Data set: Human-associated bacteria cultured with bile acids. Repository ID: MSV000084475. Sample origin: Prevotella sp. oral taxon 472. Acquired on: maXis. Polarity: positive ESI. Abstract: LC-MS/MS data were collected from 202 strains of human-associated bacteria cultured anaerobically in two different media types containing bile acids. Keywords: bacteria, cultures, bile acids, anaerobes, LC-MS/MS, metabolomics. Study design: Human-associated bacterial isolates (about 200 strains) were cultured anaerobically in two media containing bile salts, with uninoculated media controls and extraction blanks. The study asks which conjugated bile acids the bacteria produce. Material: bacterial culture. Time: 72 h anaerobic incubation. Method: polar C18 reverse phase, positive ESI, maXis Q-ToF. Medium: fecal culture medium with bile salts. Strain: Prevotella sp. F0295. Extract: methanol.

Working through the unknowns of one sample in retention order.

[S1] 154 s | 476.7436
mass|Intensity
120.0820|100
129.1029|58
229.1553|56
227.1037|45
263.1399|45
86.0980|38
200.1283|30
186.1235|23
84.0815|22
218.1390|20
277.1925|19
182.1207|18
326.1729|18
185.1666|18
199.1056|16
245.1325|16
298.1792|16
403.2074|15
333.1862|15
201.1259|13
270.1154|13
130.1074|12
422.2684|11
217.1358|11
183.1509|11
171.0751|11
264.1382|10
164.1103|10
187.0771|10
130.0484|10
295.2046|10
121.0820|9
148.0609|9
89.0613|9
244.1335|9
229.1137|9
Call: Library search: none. No confident formula. By mass alone: 120.0820 C8H10N+, 89.0613 C4H9O2+, 86.0980 C5H12N+, 84.0815 C5H10N+.

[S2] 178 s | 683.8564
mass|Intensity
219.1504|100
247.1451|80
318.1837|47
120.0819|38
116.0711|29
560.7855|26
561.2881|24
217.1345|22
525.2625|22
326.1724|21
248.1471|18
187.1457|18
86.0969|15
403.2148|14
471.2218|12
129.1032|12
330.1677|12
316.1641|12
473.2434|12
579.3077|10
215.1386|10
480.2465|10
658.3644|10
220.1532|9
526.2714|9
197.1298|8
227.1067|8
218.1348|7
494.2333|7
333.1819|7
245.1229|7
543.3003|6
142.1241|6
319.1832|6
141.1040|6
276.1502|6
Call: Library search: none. No confident formula. By mass alone: 120.0819 C8H10N+, 116.0711 C5H10NO2+, 86.0969 C5H12N+.

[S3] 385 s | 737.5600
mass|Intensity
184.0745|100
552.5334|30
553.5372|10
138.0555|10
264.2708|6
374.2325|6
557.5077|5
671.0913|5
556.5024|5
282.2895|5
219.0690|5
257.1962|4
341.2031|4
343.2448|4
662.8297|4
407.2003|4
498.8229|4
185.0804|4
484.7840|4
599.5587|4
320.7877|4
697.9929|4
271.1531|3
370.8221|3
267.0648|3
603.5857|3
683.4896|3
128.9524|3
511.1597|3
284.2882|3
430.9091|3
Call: Tentatively the lipid SM 37:5;O2 (C42H77N2O6P, [M+H]+).
Peak formulas, by exact mass: 138.0555 C7H8NO2+ | 184.0745 C5H15NO4P+ | 264.2708 C18H34N+

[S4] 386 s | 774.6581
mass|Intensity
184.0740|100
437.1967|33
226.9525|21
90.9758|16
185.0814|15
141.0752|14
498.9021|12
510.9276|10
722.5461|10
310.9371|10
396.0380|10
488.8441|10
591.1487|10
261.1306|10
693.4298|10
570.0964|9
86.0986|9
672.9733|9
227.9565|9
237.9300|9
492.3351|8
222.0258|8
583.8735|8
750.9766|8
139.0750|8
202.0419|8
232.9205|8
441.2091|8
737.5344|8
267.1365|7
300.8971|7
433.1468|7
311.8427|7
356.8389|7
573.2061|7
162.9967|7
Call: The ion is C44H90N2O6P+. What was isolated is the M+1 isotope of that ion.
